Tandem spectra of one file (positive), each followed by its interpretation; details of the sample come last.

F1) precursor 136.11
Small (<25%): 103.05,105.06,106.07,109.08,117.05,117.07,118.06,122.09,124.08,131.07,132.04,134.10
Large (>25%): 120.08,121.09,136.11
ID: Best ion formula, uncertain: C9H14N+. A better scan would help confirm this. Eluted at 552 s.

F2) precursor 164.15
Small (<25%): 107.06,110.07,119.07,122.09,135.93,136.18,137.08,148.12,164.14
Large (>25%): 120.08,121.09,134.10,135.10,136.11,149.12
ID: Ion C11H18N+, likely [M+H]+ of C11H17N; structure open. Eluted at 599 s.

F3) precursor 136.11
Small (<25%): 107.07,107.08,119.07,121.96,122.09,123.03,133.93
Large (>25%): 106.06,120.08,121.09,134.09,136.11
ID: Composition C9H14N+; not identified further. A better scan would help confirm this. Eluted at 519 s.

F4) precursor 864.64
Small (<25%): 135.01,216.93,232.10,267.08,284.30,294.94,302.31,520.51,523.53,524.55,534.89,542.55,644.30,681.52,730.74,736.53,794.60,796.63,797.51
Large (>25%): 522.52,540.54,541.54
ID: Best ion formula, uncertain: C46H90NO13+. Eluted at 578 s.

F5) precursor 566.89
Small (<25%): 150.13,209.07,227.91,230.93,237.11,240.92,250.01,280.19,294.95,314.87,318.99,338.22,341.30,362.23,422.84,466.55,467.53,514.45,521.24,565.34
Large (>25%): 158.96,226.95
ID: Reads as inorganic or metal-containing ion. (p = 0.65). Eluted at 591 s.

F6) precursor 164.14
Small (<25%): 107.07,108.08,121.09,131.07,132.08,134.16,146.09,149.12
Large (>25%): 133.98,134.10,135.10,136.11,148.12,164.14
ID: Composition C11H18N+; not identified further. A better scan would help confirm this. Eluted at 518 s.

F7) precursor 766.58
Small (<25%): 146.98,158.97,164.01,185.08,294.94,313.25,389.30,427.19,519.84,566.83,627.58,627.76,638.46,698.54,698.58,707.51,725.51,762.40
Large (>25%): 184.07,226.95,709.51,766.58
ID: Best ion formula, uncertain: C44H81NO7P+. Eluted at 592 s.

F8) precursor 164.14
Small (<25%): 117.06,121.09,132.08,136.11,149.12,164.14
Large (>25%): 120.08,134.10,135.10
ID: Ion C11H18N+, likely [M+H]+ of C11H17N; structure open. Eluted at 515 s.

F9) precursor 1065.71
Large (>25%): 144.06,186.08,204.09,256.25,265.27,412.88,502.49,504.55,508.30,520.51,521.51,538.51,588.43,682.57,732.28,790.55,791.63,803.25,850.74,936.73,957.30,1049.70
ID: Best ion formula, uncertain: C54H101N2O18+. A better scan would help confirm this. Eluted at 539 s.

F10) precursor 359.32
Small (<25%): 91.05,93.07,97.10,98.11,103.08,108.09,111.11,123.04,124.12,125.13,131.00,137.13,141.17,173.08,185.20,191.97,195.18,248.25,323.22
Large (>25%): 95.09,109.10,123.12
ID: Best ion formula, uncertain: C21H43O4+. (p = 0.61). Eluted at 503 s.

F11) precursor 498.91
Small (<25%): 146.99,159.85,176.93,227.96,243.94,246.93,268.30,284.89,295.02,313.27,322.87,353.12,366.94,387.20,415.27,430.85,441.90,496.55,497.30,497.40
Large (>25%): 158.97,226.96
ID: Reads as inorganic or metal-containing ion. (p = 0.65). Eluted at 585 s.

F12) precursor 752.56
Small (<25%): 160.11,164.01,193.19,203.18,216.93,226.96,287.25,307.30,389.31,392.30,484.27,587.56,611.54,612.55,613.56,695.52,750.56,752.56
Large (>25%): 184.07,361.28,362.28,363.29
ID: Best ion formula, uncertain: C43H79NO7P+. Eluted at 582 s.

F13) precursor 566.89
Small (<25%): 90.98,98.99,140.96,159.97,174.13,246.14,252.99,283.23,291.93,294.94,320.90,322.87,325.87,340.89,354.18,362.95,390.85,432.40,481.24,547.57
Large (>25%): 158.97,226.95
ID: Reads as inorganic or metal-containing ion. (p = 0.65). Eluted at 553 s.

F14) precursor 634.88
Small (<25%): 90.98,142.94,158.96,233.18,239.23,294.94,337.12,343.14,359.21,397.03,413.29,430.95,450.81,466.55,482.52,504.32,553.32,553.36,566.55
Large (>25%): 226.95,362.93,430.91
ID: Reads as inorganic or metal-containing ion. (p = 0.65). Eluted at 597 s.

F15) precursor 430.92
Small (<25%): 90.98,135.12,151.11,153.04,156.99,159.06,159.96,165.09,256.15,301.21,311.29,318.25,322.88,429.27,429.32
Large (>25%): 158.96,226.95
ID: Reads as inorganic or metal-containing ion. (p = 0.80). Eluted at 601 s.

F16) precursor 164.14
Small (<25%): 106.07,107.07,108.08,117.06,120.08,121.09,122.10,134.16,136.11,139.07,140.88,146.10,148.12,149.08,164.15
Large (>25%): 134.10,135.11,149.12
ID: Composition C11H18N+; not identified further. A better scan would help confirm this. Eluted at 567 s.

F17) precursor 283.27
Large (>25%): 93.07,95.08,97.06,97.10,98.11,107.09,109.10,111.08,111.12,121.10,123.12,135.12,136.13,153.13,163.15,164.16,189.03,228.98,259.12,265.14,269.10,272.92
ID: Best ion formula, uncertain: C18H35O2+. Eluted at 499 s.

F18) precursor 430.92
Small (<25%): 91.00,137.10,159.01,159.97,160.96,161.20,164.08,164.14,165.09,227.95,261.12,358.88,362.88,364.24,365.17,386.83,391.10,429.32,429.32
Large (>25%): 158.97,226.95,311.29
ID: Reads as inorganic or metal-containing ion. A better scan would help confirm this. (p = 0.78). Eluted at 599 s.

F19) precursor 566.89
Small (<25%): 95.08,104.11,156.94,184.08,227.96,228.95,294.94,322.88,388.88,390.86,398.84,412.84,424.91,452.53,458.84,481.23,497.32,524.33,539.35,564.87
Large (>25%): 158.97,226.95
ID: Reads as inorganic or metal-containing ion. (p = 0.65). Eluted at 557 s.

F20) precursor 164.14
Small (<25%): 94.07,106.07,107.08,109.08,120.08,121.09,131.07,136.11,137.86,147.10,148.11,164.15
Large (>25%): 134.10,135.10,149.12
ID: Ion C11H18N+, likely [M+H]+ of C11H17N; structure open. A better scan would help confirm this. (p = 0.76). Eluted at 533 s.

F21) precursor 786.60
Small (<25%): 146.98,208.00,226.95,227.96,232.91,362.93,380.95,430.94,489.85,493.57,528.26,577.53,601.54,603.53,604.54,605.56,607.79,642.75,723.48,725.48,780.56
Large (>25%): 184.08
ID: Best ion formula, uncertain: C44H85NO8P+. (p = 0.75). Eluted at 555 s.

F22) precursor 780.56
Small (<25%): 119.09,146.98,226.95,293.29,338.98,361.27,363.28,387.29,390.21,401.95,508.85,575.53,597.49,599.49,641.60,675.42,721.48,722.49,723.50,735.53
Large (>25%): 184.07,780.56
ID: A weak lead: PC 36:5, C44H78NO8P, [M+H]+. A better scan would help confirm this. (p = 0.66). Eluted at 592 s.

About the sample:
Organism or sample type: Homo sapiens
Mass spectrometer: maXis
Sample metadata: clinical group: cystic fibrosis; extract: ethyl acetate then methanol; method: maXis qTOF, positive mode; material: sputum
Title: 4y longitudinal
